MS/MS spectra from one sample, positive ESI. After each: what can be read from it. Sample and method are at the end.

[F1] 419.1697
401.1572,7
383.1495,16 <C22H23O6+ (loss of 2 H2O)>
351.1232,11 <C21H19O5+ (loss of CH8O3)>
343.1183,9 <C19H19O6+ (loss of C3H8O2)>
331.1145,12
330.1096,100 <C18H18O6+•>
323.1264,7 <C20H19O4+ (loss of C2H8O4)>
315.0858,48 <C17H15O6+>
247.0966,15 <C14H15O4+>
217.0863,32 <C13H13O3+>
205.0861,40 <C12H13O3+>
190.0627,6
187.0753,8 <C12H11O2+>
173.0599,26 <C11H9O2+>
167.0704,66 <C9H11O3+>
159.0807,8 <C11H11O+>
145.0649,8 <C10H9O+>
107.0492,12 <C7H7O+>
Assignment: Likely syringaresinol, COc1cc(C2OCC3C(c4cc(OC)c(O)c(OC)c4)OCC23)cc(OC)c1O or a close isomer (C22H26O8, [M+H]+). Eluted at 2.7 min.
Structure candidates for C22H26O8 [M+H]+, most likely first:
- syringaresinol, COc1cc(C2OCC3C(c4cc(OC)c(O)c(OC)c4)OCC23)cc(OC)c1O 0.41
- something else 0.59

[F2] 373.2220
211.1694,45 <C13H23O2+>
193.1588,69 <C13H21O+>
175.1482,54 <C13H19+>
151.1482,10 <C11H19+>
151.1118,5 <C10H15O+>
149.1325,6 <C11H17+>
137.0961,13 <C9H13O+>
135.1168,100 <C10H15+>
133.1012,18
123.1168,5 <C9H15+>
123.0805,8
121.1012,11
119.0856,38 <C9H11+>
109.1012,69 <C8H13+>
107.0855,10 <C8H11+>
95.0856,16 <C7H11+>
85.0285,6 <C4H5O2+>
69.0702,6 <C5H9+>
Assignment: C19H33O7+; most likely C19H32O7 as [M+H]+. No structure assigned. Eluted at 2.6 min.
Structure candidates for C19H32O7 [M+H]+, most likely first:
- CC1=CC(=O)CC(C)(C)C1CCC(C)OC1OC(CO)C(O)C(O)C1O 0.12
- something else 0.88

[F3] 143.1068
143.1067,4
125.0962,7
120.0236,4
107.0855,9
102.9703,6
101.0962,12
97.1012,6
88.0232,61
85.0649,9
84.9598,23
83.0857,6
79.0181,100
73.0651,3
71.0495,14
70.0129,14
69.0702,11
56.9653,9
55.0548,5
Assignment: C8H15O2+; most likely C8H14O2 as [M+H]+. No structure assigned. Much of the strong signal is not assigned to this ion. Eluted at 2.5 min.

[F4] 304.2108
269.1375,47
251.1273,63
249.1852,68
205.1217,35 <C13H17O2+ (loss of C2H13NO3)>
181.1220,42
181.0497,67
163.1122,75 <C11H15O+>
127.0754,39 <C7H11O2+>
125.0960,62
123.1168,41 <C9H15+>
123.0801,41
109.0648,36 <C7H9O+>
107.0856,49 <C8H11+>
99.0441,100 <C5H7O2+>
97.0647,43 <C6H9O+>
95.0854,47 <C7H11+>
81.0702,39 <C6H9+>
71.0495,36 <C4H7O+>
Assignment: Tentatively the lipid CAR 8:0;O (C15H29NO5, [M+H]+). This scan alone may not settle the call. Eluted at 2.4 min.

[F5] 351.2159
351.2151,100 <C20H31O5+ precursor>
333.2059,8 <C20H29O4+ (loss of H2O)>
310.0883,7
293.1739,8 <C17H25O4+ (loss of C3H6O)>
209.1164,5 <C12H17O3+>
195.1011,5 <C11H15O3+>
189.1273,5 <C13H17O+>
183.1019,8 <C10H15O3+>
167.1070,6 <C10H15O2+>
167.0703,6 <C9H11O3+>
165.0916,5 <C10H13O2+>
153.0912,5 <C9H13O2+>
149.0962,7 <C10H13O+>
125.0961,7
123.0805,5
109.0649,6 <C7H9O+>
107.0856,5 <C8H11+>
99.0441,11 <C5H7O2+>
Assignment: The ion is C20H31O5+. This scan alone may not settle the call. Eluted at 2.7 min.

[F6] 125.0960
125.0962,94
120.9808,8
107.0856,34 <C8H11+ (loss of H2O)>
102.9703,15
97.1012,45 <C7H13+ (loss of CO)>
90.0197,11
84.9598,68
83.0857,15 <C6H11+ (loss of C2H2O)>
83.0493,13 <C5H7O+ (loss of C3H6)>
81.0701,45 <C6H9+ (loss of C2H4O)>
81.0145,15
79.0545,34 <C6H7+ (loss of C2H6O)>
69.0702,24 <C5H9+ (loss of C3H4O)>
69.0339,11 <C4H5O+ (loss of C4H8)>
67.0546,16 <C5H7+ (loss of C3H6O)>
56.9653,5
55.0548,100 <C4H7+ (loss of C4H6O)>
55.0184,15 <C3H3O+ (loss of C5H10)>
Assignment: C8H13O+; most likely C8H12O as [M+H]+. No structure assigned. Eluted at 2.3 min.

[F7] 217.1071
217.1070,71 <C10H17O5+ precursor>
199.0963,10 <C10H15O4+ (loss of H2O)>
181.1225,4
173.0810,93 <C8H13O4+ (loss of C2H4O)>
155.0704,100 <C8H11O3+ (loss of C2H6O2)>
129.0547,25 <C6H9O3+ (loss of C4H8O2)>
127.0754,5 <C7H11O2+ (loss of C3H6O3)>
121.1011,3
111.0441,66 <C6H7O2+>
101.0598,15 <C5H9O2+>
97.1013,2
95.0855,3
89.0598,16 <C4H9O2+>
89.0235,3
85.0649,4
83.0857,3
83.0493,16 <C5H7O+>
55.0548,9 <C4H7+>
Assignment: Tentatively Lactone G (AA-DEG), O=C1CCCCC(=O)OCCOCCO1 (C10H16O5, [M+H]+). Eluted at 2.3 min.
Structure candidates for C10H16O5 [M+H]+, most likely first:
- Lactone G (AA-DEG), O=C1CCCCC(=O)OCCOCCO1 0.62
- something else 0.38

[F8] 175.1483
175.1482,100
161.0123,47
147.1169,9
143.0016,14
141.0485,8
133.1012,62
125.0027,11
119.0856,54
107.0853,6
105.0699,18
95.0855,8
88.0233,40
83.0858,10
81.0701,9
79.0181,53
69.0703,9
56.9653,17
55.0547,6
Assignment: The ion is C13H19+. Eluted at 2.7 min.

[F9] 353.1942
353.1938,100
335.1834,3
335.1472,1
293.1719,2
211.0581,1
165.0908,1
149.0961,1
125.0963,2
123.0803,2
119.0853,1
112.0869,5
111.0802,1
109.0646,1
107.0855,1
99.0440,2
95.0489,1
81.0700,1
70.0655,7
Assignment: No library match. Formula: undetermined. Precursor loses H2O to 335.1834. Low-mass fragments fit 119.0853 C9H11+, 107.0855 C8H11+, 81.0700 C6H9+, 70.0655 C4H8N+. Possible markers: 70.0655 (proline immonium). Eluted at 2.4 min.

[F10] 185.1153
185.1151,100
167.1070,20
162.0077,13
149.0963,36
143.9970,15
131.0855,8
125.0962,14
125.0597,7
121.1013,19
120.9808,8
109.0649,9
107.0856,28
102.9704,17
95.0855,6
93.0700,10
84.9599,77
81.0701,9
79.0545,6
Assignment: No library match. Formula: undetermined. Low-mass fragments fit 95.0855 C7H11+. Eluted at 2.5 min.

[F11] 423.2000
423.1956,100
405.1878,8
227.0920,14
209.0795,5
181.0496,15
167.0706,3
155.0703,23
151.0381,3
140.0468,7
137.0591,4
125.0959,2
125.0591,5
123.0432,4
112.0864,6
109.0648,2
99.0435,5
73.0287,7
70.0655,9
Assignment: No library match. Formula: undetermined. Low-mass fragments fit 112.0864 C5H10N3+, 73.0287 C3H5O2+, 70.0655 C4H8N+. Possible markers: 70.0655 (proline immonium). Eluted at 2.6 min.

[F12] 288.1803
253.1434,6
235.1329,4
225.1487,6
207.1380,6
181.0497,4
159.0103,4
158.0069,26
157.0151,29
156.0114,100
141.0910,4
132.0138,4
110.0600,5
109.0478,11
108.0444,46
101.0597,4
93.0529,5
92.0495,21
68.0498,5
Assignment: Ion formula probably C14H26NO5+. This scan alone may not settle the call. Eluted at 2.4 min.

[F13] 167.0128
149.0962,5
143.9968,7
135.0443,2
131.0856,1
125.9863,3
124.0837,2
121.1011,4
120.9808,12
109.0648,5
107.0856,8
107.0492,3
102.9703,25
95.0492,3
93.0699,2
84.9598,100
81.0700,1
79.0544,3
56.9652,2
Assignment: Likely inorganic or metal-containing ion. Eluted at 2.4 min.

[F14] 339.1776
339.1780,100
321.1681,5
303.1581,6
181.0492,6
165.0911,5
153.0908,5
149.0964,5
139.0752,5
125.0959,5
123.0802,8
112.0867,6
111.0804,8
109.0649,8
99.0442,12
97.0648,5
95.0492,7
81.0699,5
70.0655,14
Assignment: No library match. Candidate ion formulas, none certain: C14H23N6O4+, score 0.77. Top candidate: [M+H]+ of C14H22N6O4. Under C14H23N6O4+: assigned ions: 321.1681 C14H21N6O3+, 303.1581 C14H19N6O2+, 181.0492 C9H9O4+, 165.0911 C10H13O2+, 153.0908 C9H13O2+, 149.0964 C10H13O+, 139.0752 C8H11O2+, 112.0867 C5H10N3+, 111.0804 C7H11O+, 109.0649 C7H9O+, 99.0442 C5H7O2+, 97.0648 C6H9O+, 95.0492 C6H7O+, 81.0699 C6H9+, 70.0655 C4H8N+. Precursor loses H2O to 321.1681, 2 H2O to 303.1581. Eluted at 2.5 min.

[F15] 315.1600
297.1472,5 <C19H21O3+ (loss of H2O)>
280.1407,8
279.1375,100 <C19H19O2+ (loss of 2 H2O)>
241.0859,10 <C15H13O3+ (loss of C4H10O)>
237.0911,26 <C16H13O2+ (loss of C3H10O2)>
225.0912,32 <C15H13O2+ (loss of C4H10O2)>
223.0756,5
212.0789,4
211.0755,78 <C14H11O2+>
199.0756,9 <C13H11O2+>
161.0963,6 <C11H13O+>
133.0648,4 <C9H9O+>
132.0572,4
131.0491,10 <C9H7O+>
123.0440,5 <C7H7O2+>
107.0492,9 <C7H7O+>
99.0440,5 <C5H7O2+>
81.0702,4
Assignment: C19H23O4+; most likely C19H22O4 as [M+H]+. No structure assigned. Eluted at 2.3 min.
Structure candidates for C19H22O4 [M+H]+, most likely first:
- Oc1ccc2cc1Oc1ccc(cc1)CCC(O)CC(O)CC2 0.18
- Oc1ccc2cc1Oc1ccc(cc1)CCCCC(O)C(O)C2 (in silico) 0.05
- something else 0.77

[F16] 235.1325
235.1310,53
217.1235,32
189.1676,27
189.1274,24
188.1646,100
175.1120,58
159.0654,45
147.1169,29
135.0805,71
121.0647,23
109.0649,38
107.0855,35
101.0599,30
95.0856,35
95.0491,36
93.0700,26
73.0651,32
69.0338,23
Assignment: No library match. Formula: undetermined. Precursor loses CH2O2 to 189.1274, C2H4O2 to 175.1120. Low-mass fragments fit 147.1169 C11H15+, 107.0855 C8H11+, 101.0599 C5H9O2+, 95.0856 C7H11+, 93.0700 C7H9+, 73.0651 C4H9O+, 69.0338 C4H5O+. Eluted at 2.6 min.

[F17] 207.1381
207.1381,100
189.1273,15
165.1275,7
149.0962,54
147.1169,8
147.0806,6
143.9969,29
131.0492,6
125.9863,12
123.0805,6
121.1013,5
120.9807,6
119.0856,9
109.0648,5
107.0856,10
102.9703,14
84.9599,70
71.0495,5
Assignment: The ion is C13H19O2+. Eluted at 2.7 min.

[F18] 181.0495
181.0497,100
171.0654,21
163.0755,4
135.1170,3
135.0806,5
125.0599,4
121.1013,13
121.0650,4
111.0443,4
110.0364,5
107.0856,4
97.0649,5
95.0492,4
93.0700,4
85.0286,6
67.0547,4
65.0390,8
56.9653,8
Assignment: Tentatively Syringic acid, COc1cc(C(=O)O)cc(OC)c1O (C9H10O5, [M+H-H2O]+). Eluted at 2.5 min.

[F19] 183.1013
183.1018,12 <C10H15O3+ precursor>
165.0912,22 <C10H13O2+ (loss of H2O)>
159.9693,14
155.0703,34 <C8H11O3+ (loss of C2H4)>
141.9587,11
140.0469,28 <C7H8O3+•>
137.0961,19 <C9H13O+ (loss of CH2O2)>
131.9742,31
125.0597,26 <C7H9O2+ (loss of C3H6O)>
123.0804,28
123.0441,100 <C7H7O2+ (loss of C3H8O)>
113.9637,65
99.0441,16 <C5H7O2+ (loss of C5H8O)>
98.9842,14
97.0648,21 <C6H9O+ (loss of C4H6O2)>
95.0855,16 <C7H11+ (loss of C3H4O3)>
95.0492,77 <C6H7O+ (loss of C4H8O2)>
93.0699,13 <C7H9+ (loss of C3H6O3)>
Assignment: C10H15O3+; most likely C10H14O3 as [M+H]+. No structure assigned. Eluted at 2.7 min.

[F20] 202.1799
202.1801,17 <C11H24NO2+ precursor>
185.1173,4
168.1102,2
167.1067,28
149.0961,10
144.1100,3
143.1067,100 <C8H15O2+ from *CCOC(=O)CCCCC>
139.1118,2
137.0961,1
121.1011,4
119.0855,1
109.0648,2
107.0855,8 <C8H11+ (loss of C3H13NO2)>
99.0805,2
95.0855,1
93.0698,1
71.0858,3
Assignment: [M]+ of C11H24NO2, probably Hexanoylcholine, CCCCCC(=O)OCC[N+](C)(C)C. Eluted at 2.3 min.
Structure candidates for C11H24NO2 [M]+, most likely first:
- Hexanoylcholine, CCCCCC(=O)OCC[N+](C)(C)C 0.72
- something else 0.28

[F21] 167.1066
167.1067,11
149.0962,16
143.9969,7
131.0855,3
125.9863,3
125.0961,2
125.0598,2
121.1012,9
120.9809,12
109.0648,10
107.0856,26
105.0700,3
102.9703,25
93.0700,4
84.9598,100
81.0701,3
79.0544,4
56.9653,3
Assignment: The ion is C10H15O2+. Possibly formed in the source. Much of the strong signal is not assigned to this ion. Eluted at 2.4 min.

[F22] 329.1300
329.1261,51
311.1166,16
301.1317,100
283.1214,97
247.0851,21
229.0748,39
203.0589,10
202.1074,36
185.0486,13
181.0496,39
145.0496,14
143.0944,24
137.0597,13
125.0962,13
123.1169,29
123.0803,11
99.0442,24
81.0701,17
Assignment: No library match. Formula: undetermined. Low-mass fragments fit 123.1169 C9H15+, 81.0701 C6H9+. Eluted at 2.6 min.

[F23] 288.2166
270.1416,33
253.1436,100
235.1330,52
225.1483,37 <C13H21O3+ (loss of C2H9NO)>
209.1173,54
207.1386,52 <C13H19O2+ (loss of C2H11NO2)>
202.1073,48 <C9H16NO4+ (loss of C6H14)>
167.1067,37
125.0596,34 <C7H9O2+>
123.1171,42 <C9H15+>
112.0869,30
111.0803,40 <C7H11O+>
109.0649,29 <C7H9O+>
107.0857,28 <C8H11+>
99.0440,35 <C5H7O2+>
95.0855,35 <C7H11+>
81.0702,50 <C6H9+>
70.0655,51
Assignment: Ion formula probably C15H30NO4+. This scan alone may not settle the call. Eluted at 2.7 min.

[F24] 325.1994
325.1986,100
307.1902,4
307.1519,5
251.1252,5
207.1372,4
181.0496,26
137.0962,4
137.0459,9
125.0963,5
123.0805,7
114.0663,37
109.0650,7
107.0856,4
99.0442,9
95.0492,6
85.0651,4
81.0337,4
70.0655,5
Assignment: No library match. Formula: undetermined. Precursor loses H2O to 307.1902. Low-mass fragments fit 109.0650 C7H9O+, 107.0856 C8H11+, 85.0651 C5H9O+, 81.0337 C5H5O+, 70.0655 C4H8N+. Eluted at 2.5 min.

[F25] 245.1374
245.1377,39 <C12H21O5+ precursor>
227.1278,27 <C12H19O4+ (loss of H2O)>
209.1543,10
209.1174,7 <C12H17O3+ (loss of 2 H2O)>
189.1122,38 <C9H17O4+ (loss of C3H4O)>
183.1018,9 <C10H15O3+ (loss of C2H6O2)>
171.1017,8 <C9H15O3+ (loss of C3H6O2)>
170.0601,100
167.1068,22 <C10H15O2+ (loss of C2H6O3)>
125.0961,51
107.0856,13 <C8H11+>
97.1013,43 <C7H13+>
95.0856,7 <C7H11+>
83.0857,13 <C6H11+>
81.0701,12 <C6H9+>
71.0495,8 <C4H7O+>
57.0340,8 <C3H5O+>
55.0548,12 <C4H7+>
Assignment: Ion formula probably C12H21O5+. Eluted at 2.7 min.

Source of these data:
Sample origin: Homo sapiens
MS platform: Q Exactive
Study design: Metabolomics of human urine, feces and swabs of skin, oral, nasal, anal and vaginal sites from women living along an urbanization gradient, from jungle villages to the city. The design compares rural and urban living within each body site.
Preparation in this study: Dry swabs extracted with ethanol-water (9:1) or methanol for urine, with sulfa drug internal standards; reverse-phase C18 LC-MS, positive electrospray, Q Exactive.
Sample: method: C18 positive ESI, Q Exactive; clinical group: healthy; extract: ethanol-water (9:1); material: vagina
Title: Amerindians UrbanizationGradient
